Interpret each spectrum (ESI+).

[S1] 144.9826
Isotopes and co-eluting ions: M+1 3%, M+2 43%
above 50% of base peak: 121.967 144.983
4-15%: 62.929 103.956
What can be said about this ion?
Likely inorganic or metal-containing ion. Estimated probability 0.80. Retention time: 380 s. Collision energy 30.

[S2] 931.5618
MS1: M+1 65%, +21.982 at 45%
above 50% of base peak: 565.246 [C33H33N4O5+] 566.253 [C33H34N4O5+•] 575.231 [C34H31N4O5+] 603.228 [C37H33NO7+•] 635.252 [C36H35N4O7+]
15-50%: 517.228 [C34H31NO4+•] 561.215 [C33H29N4O5+] 579.222 593.242 [C34H33N4O6+] 594.247 604.225 621.235 [C35H33N4O7+] 636.256 637.229 653.260
4-15%: 491.251 503.207 518.228 529.219 533.224 534.225 [C29H32N3O7+] 535.235 544.215 547.236 [C33H31N4O4+] 551.232 559.240 560.227 562.218 567.260 576.235 585.218 [C37H31NO6+•] 607.254 620.230 [C37H34NO8+] 622.243 [C35H34N4O7+•] 625.267 [C35H37N4O7+] 654.268
What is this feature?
Best ion formula, uncertain: C56H75N4O8+. Estimated probability 0.54. Retention time: 378 s. Collision energy 30.

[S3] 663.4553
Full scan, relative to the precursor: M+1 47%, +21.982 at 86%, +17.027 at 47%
above 50% of base peak: 495.267 [C30H40O4P+]
15-50%: 439.205 [C26H32O4P+] 496.271 551.330 [C34H48O4P+]
4-15%: 383.142 [C22H24O4P+] 440.208 552.334
What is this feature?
Likely Tris(2,4-di-tert-butylphenyl)phosphate, CC(C)(C)c1ccc(OP(=O)(Oc2ccc(C(C)(C)C)cc2C(C)(C)C)Oc2ccc(C(C)(C)C)cc2C(C)(C)C)c(C(C)(C)C)c1 (C42H63O4P, [M+H]+). Estimated probability 0.83. Retention time: 380 s. Collision energy 30.
Possible structures for C42H63O4P [M+H]+ (probability): Tris(2,4-di-tert-butylphenyl)phosphate, CC(C)(C)c1ccc(OP(=O)(Oc2ccc(C(C)(C)C)cc2C(C)(C)C)Oc2ccc(C(C)(C)C)cc2C(C)(C)C)c(C(C)(C)C)c1, p=0.83; none of these, p=0.17

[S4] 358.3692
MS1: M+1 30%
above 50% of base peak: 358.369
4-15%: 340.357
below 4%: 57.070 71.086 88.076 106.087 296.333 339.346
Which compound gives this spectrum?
The ion is C22H48NO2+. Retention time: 378 s. Collision energy 30.

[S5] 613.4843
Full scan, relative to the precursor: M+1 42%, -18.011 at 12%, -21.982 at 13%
above 50% of base peak: 81.070 [C6H9+] 89.060 93.070 [C7H9+] 95.086 [C7H11+] 109.102 [C8H13+] 121.101 [C9H13+] 135.117 [C10H15+] 264.270 613.482 [C39H65O5+ (precursor)]
15-50%: 67.054 [C5H7+] 73.047 83.086 [C6H11+] 107.086 [C8H11+] 114.074 119.086 [C9H11+] 123.117 [C9H15+] 128.051 133.087 133.101 [C10H13+] 147.118 [C11H15+] 149.133 [C11H17+] 159.117 [C12H15+] 161.134 [C12H17+] 163.149 [C12H19+] 173.133 [C13H17+] 241.095 259.208 261.223 287.008 299.065 300.063 356.072 357.069 358.070 401.840 521.431
What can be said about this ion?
Best ion formula, uncertain: C39H65O5+. Retention time: 378 s. Collision energy 30.

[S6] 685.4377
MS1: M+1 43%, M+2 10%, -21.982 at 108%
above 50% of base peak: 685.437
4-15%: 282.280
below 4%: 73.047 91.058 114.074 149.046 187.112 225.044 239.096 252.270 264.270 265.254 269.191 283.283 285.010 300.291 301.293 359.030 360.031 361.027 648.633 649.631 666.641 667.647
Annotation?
The ion is C42H63NaO4P+. Another ion of the same compound would help confirm this. Retention time: 379 s. Collision energy 30.

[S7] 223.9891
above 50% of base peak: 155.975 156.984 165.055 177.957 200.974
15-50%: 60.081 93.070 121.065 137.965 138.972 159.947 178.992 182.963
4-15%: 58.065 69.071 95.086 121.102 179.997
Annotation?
Likely inorganic or metal-containing ion. This scan alone may not settle the call. Estimated probability 0.78. Retention time: 380 s. Collision energy 30.

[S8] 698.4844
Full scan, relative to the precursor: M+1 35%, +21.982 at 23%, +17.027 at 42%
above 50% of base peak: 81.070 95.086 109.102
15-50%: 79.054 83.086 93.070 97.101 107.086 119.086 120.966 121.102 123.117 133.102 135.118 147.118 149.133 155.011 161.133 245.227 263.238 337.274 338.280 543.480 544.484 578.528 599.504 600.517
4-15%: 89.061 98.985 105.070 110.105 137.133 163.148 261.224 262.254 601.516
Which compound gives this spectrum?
Tentatively the lipid PA 36:4 (C39H69O8P, [M+H]+). The selected precursor is its M+1 isotope peak. Estimated probability 0.52. Retention time: 378 s. Collision energy 30.

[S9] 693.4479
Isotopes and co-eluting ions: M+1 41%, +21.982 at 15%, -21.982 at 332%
above 50% of base peak: 95.086 [C7H11+] 120.967 573.490 595.472 [C37H64NaO4+ (loss of H3PO4)]
15-50%: 81.070 [C6H9+] 83.086 [C6H11+] 85.101 [C6H13+] 93.070 [C7H9+] 97.102 [C7H13+] 109.102 [C8H13+] 121.102 [C9H13+] 551.506 [C35H67O4+] 574.492 577.521 596.471
4-15%: 79.054 [C6H7+] 119.086 [C9H11+] 123.117 [C9H15+] 135.117 [C10H15+] 149.133 [C11H17+] 158.157 184.075 [C9H12O4+•] 239.239 243.213 337.304 552.512 578.520
Annotation?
The ion is C37H67NaO8P+. Estimated probability 0.98. Retention time: 379 s. Collision energy 30.

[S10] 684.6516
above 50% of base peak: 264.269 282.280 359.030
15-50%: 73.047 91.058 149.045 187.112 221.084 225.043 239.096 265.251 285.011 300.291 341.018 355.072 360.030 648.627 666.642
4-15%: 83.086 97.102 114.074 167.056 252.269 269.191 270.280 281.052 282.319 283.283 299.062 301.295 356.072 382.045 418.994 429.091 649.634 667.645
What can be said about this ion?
Likely formula C42H85NO5 ([M+H]+, ion C42H86NO5+). The spectrum may be mixed. Retention time: 379 s. Collision energy 30.

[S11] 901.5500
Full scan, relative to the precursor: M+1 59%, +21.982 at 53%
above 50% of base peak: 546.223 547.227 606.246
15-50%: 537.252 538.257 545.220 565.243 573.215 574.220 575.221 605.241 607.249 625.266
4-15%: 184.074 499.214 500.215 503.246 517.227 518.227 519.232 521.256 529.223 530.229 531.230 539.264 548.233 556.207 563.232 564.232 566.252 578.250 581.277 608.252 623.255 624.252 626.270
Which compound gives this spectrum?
Best ion formula, uncertain: C55H73N4O7+. This scan alone may not settle the call. Retention time: 378 s. Collision energy 30.

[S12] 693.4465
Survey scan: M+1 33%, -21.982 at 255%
above 50% of base peak: 120.966 573.490 595.471 [C37H64NaO4+ (loss of H3PO4)]
15-50%: 81.070 [C6H9+] 83.086 [C6H11+] 93.070 [C7H9+] 95.086 [C7H11+] 97.102 [C7H13+] 109.101 [C8H13+] 121.101 [C9H13+] 574.492 577.517 578.524
4-15%: 79.054 [C6H7+] 85.101 [C6H13+] 105.069 [C8H9+] 107.086 [C8H11+] 119.086 [C9H11+] 123.117 [C9H15+] 135.117 [C10H15+] 137.133 [C10H17+] 149.133 [C11H17+] 184.074 [C9H12O4+•] 187.068 239.239 [C16H31O+] 433.233 [C19H39NaO7P+] 437.207 [C21H35NaO6P+] 495.272 537.654 551.507 552.505 596.476
Best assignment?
The ion is C37H67NaO8P+. Class: Glycerophospholipids. Estimated probability 0.98. Retention time: 379 s. Collision energy 30.

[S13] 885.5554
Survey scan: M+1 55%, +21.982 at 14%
above 50% of base peak: 547.235 [C33H31N4O4+] 607.256 [C35H35N4O6+]
15-50%: 548.239 579.262 [C34H35N4O5+] 606.249 [C35H34N4O6+•] 608.260
4-15%: 519.241 [C32H31N4O3+] 546.224 857.559 [C54H73N4O5+ (loss of CO)]
Best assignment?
Likely formula C55H72N4O6 ([M+H]+, ion C55H73N4O6+). Estimated probability 0.88. Retention time: 380 s. Collision energy 30.
Possible structures for C55H72N4O6 [M+H]+ (probability): C=CC1=C(C)C2=NC1=CC1=NC(=C(CC)C1=CO)C=c1[nH]c3c(c1C)C(=O)C(C(=O)OC)C=3C1=NC(=C2)C(C)C1CCC(=O)OCC=C(C)CCCC(C)CCCC(C)CCCC(C)C, p=0.30; C=CC1=C(C)C2=NC1=CC1=NC(=CC3=NC4=C(C5=NC(=C2)C(C)C5CCC(=O)OCC=C(C)CCCC(C)CCCC(C)CCCC(C)C)C(O)(C(=O)OC)C(=O)C4=C3C)C(CC)=C1C, p=0.07; C=CC1=C2C=C3N=C(C=c4[nH]c5c(c4C)C(=O)C(C(=O)OC)C=5C4=NC(=CC(=N2)C1=CO)C(C)C4CCC(=O)OCC=C(C)CCCC(C)CCCC(C)CCCC(C)C)C(CC)=C3C, p=0.04; none of these, p=0.59

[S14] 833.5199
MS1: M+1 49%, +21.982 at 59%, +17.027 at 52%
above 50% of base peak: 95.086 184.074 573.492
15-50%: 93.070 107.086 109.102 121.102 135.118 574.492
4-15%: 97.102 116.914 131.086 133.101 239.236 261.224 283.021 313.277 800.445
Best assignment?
Small ions: 133.101 C10H13+, 131.086 C10H11+, 121.102 C9H13+, 109.102 C8H13+, 107.086 C8H11+, 95.086 C7H11+, 93.070 C7H9+. No formula scored well. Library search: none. Retention time: 380 s. Collision energy 30.

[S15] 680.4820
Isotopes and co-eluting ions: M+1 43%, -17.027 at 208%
above 50% of base peak: 495.267 [C30H40O4P+] 551.331 [C34H48O4P+]
15-50%: 262.255
4-15%: 81.070 [C6H9+] 89.060 98.924 115.087 138.864 371.780 439.204 [C26H32O4P+] 496.271 552.332 607.393 [C38H56O4P+ (loss of C4H11N)]
Best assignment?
Tentatively Tris(2,4-di-tert-butylphenyl)phosphate, CC(C)(C)c1ccc(OP(=O)(Oc2ccc(C(C)(C)C)cc2C(C)(C)C)Oc2ccc(C(C)(C)C)cc2C(C)(C)C)c(C(C)(C)C)c1 (C42H63O4P, [M+NH4]+). Estimated probability 0.60. Retention time: 378 s. Collision energy 30.
Possible structures for C42H63O4P [M+NH4]+ (probability): Tris(2,4-di-tert-butylphenyl)phosphate, CC(C)(C)c1ccc(OP(=O)(Oc2ccc(C(C)(C)C)cc2C(C)(C)C)Oc2ccc(C(C)(C)C)cc2C(C)(C)C)c(C(C)(C)C)c1, p=0.60; none of these, p=0.40

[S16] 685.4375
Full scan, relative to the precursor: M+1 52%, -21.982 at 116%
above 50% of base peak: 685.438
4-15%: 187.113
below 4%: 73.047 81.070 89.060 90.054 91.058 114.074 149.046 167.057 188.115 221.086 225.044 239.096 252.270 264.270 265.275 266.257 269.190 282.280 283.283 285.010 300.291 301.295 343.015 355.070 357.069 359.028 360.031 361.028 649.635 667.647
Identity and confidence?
Likely siloxane background ion. This scan alone may not settle the call. Estimated probability 0.93. Retention time: 380 s. Collision energy 30.

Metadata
Organism: Acinetobacter johnsonii
Instrument: Thermo Orbitrap Exploris 120
Group: psychrophile
Material: sterilized milk culture
Method: positive ion mode
Strain: isolate F22
Treatment: psychrophilic isolate inoculated, 6.5 C for 10 days
Sample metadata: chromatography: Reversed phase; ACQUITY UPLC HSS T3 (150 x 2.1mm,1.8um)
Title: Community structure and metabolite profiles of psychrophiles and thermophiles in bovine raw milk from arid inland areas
